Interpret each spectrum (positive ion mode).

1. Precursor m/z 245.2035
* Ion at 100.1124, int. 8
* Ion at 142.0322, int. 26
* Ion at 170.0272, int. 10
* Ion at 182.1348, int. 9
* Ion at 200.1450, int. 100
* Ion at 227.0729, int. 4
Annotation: Losses from the precursor: C2H7N to 200.1450. Low-mass fragments fit 100.1124 C6H14N+. Retention 2.5 min.

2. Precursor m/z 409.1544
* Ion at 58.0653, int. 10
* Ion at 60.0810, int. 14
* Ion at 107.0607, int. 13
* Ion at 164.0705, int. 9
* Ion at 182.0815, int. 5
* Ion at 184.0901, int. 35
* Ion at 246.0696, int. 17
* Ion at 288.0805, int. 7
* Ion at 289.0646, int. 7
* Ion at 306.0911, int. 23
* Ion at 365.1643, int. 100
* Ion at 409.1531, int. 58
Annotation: Best ion formula, uncertain: C18H25N4O5S+. A better scan would help confirm this. Estimated probability 0.74. Retention 2.5 min.

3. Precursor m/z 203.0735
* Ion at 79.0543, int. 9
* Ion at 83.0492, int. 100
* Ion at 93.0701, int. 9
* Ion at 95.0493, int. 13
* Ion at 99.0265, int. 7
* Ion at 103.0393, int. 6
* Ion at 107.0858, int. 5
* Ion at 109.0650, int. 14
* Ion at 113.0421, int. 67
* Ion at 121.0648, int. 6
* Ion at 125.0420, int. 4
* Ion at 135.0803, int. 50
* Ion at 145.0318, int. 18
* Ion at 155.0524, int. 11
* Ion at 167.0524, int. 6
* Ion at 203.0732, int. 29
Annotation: Formula candidates: C9H15O3S+, score 0.84. Under C9H15O3S+: assigned ions: 135.0803 C9H11O+, 113.0421 C6H9S+, 83.0492 C5H7O+. Retention 2.5 min.

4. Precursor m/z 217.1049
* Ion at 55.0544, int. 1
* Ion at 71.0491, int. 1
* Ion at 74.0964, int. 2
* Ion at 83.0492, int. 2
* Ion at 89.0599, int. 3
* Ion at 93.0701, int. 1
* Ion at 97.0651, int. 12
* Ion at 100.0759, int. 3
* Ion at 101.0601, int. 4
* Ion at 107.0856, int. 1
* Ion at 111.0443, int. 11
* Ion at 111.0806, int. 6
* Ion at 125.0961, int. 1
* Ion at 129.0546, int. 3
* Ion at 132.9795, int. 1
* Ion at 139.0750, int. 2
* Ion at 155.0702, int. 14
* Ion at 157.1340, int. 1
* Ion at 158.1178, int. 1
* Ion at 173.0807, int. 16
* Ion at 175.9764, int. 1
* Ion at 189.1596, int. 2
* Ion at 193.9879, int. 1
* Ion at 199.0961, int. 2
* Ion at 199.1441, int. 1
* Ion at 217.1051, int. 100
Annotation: Best ion formula, uncertain: C9H14N4NaO+. This spectrum alone may not be enough to confirm it. Estimated probability 0.63. Retention 2.6 min.

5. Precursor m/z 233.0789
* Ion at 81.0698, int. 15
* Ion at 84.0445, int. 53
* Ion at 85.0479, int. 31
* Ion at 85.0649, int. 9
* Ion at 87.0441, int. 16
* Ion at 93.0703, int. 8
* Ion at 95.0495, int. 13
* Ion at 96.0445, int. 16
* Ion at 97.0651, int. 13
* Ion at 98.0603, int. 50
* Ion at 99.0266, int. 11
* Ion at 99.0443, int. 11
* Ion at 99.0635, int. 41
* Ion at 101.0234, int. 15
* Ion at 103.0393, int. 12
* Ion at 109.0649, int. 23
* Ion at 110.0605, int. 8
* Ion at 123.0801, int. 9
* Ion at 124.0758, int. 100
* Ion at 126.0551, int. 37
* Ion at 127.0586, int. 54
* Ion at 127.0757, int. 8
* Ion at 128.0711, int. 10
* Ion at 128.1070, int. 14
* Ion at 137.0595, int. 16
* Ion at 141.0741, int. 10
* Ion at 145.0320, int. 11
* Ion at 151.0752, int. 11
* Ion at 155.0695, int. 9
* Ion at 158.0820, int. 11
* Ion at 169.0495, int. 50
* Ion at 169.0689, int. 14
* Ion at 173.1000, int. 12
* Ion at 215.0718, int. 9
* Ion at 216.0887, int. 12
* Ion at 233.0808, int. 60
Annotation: Best ion formula, uncertain: C11H14NaO4+. A better scan would help confirm this. Retention 2.6 min.

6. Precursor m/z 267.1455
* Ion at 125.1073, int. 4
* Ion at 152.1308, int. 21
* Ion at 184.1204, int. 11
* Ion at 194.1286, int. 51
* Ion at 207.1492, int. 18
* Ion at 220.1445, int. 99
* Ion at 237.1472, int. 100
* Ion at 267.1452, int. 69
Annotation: Formula candidates: C12H19N4O3+, score 0.62. Top candidate: [M+H]+ of C12H18N4O3. Retention 2.6 min.

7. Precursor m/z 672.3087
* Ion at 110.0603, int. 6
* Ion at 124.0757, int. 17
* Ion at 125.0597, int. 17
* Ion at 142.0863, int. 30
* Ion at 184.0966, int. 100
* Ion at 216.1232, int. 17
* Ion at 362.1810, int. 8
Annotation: Assigned ions: 184.0966 C9H14NO3+, 142.0863 C7H12NO2+, 125.0597 C7H9O2+. Likely formula C28H49NO17 ([M+H]+, ion C28H50NO17+). Class: Organooxygen compounds. Estimated probability 0.87. Retention 2.6 min.

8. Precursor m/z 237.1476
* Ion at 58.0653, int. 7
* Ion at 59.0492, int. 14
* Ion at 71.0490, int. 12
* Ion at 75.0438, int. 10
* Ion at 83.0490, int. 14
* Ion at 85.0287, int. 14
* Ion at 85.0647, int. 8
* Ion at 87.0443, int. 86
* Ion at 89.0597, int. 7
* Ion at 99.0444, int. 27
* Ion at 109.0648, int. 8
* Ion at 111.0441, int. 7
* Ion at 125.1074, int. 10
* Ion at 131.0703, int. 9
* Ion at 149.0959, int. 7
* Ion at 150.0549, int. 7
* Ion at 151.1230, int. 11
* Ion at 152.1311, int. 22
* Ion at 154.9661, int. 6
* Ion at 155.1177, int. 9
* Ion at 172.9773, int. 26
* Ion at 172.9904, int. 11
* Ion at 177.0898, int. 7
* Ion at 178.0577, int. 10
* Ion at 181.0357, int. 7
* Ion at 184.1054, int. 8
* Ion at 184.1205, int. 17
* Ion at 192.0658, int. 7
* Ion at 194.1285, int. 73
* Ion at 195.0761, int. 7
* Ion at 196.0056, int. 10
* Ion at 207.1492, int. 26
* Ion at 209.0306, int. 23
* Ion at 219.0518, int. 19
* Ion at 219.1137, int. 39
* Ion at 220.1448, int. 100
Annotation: Best ion formula, uncertain: C14H21O3+. This spectrum alone may not be enough to confirm it. Retention 2.6 min.

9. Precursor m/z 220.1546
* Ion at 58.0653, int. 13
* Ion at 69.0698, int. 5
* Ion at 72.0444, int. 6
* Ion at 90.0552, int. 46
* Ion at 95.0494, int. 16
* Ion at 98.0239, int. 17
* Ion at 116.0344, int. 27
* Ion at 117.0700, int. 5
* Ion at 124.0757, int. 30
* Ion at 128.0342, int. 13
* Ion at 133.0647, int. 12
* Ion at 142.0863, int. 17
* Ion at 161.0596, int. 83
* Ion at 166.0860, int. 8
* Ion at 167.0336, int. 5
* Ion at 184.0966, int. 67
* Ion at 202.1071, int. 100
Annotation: The ion is C10H22NO4+. A better scan would help confirm this. Some main peaks are unassigned, so the spectrum may be mixed. Retention 2.6 min.

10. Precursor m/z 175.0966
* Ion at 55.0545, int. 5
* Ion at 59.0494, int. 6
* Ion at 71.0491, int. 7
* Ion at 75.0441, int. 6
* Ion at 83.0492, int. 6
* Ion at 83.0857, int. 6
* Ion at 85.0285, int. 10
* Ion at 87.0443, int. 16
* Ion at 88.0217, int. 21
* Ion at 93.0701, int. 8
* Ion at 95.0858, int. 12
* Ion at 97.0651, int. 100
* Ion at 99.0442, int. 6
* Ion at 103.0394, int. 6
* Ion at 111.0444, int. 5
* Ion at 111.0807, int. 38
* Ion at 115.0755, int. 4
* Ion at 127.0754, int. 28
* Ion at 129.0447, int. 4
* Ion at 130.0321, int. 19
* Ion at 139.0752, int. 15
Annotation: Peaks explained: 111.0807 C7H11O+, 97.0651 C6H9O+. Likely formula C8H14O4 ([M+H]+, ion C8H15O4+). Estimated probability 0.83. Retention 2.7 min.

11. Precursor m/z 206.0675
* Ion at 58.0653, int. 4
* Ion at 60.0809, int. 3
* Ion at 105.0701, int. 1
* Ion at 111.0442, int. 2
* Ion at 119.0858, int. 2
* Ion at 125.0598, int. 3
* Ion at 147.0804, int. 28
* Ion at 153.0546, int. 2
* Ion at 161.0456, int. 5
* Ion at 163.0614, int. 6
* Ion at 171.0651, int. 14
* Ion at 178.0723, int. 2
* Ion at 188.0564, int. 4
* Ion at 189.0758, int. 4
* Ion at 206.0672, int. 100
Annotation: Best ion formula, uncertain: C8H8N5O2+. This spectrum alone may not be enough to confirm it. Retention 2.7 min.

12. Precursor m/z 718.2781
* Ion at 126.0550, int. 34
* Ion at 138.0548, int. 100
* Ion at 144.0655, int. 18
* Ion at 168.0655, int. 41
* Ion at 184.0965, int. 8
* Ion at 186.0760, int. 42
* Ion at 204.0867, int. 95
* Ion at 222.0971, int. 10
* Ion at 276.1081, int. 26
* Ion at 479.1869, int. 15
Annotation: Assigned ions: 204.0867 C8H14NO5+, 186.0760 C8H12NO4+, 168.0655 C8H10NO3+, 138.0548 C7H8NO2+. Likely formula C28H47NO20 ([M+H]+, ion C28H48NO20+). Estimated probability 0.89. Retention 2.7 min.

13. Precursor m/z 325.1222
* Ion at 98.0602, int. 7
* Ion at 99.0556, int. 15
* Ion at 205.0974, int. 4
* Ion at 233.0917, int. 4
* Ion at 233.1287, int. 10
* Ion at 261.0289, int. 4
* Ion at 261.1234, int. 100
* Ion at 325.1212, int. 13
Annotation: Peaks explained: 261.1234 C14H17N2O3+, 233.1287 C13H17N2O2+, 99.0556 C4H7N2O+, 98.0602 C5H8NO+. Likely formula C15H20N2O4S ([M+H]+, ion C15H21N2O4S+). Class: Carboxylic acids and derivatives. Estimated probability 0.78. Retention 2.7 min.

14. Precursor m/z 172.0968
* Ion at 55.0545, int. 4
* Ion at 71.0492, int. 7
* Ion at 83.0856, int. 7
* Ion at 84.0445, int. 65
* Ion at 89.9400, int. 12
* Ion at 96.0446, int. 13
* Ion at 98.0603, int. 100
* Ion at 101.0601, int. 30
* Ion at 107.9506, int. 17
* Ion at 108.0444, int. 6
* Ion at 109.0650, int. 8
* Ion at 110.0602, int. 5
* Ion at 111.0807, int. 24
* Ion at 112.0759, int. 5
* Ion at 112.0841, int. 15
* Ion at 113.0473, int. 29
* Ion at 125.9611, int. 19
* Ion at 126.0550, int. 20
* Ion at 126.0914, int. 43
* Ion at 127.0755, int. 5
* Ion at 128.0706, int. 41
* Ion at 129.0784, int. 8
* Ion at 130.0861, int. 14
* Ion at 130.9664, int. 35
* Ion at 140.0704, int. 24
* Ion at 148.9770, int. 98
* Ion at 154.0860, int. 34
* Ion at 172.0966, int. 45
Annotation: Main product ions: 128.0706 C6H10NO2+, 126.0914 C7H12NO+, 98.0603 C5H8NO+, 84.0445 C4H6NO+. Best ion formula, uncertain: C8H14NO3+. Estimated probability 0.71. Retention 2.7 min.

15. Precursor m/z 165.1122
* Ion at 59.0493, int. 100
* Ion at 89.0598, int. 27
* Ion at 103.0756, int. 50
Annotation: Assigned ions: 103.0756 C5H11O2+, 59.0493 C3H7O+. Likely Triethylene glycol monomethyl ether, COCCOCCOCCO (C7H16O4, [M+H]+). Class: Organooxygen compounds. Estimated probability 0.75. Retention 2.7 min.
Possible structures for C7H16O4 [M+H]+ (probability): Triethylene glycol monomethyl ether, COCCOCCOCCO 75%; not listed 25%

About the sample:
Species named by the depositors: Cyanobacteria
MS platform: Q Exactive
Study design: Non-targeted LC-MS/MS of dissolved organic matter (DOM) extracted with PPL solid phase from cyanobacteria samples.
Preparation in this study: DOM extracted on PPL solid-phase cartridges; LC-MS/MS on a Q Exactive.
Extract: PPL solid phase extraction
Material: dissolved organic matter PPL extract
Data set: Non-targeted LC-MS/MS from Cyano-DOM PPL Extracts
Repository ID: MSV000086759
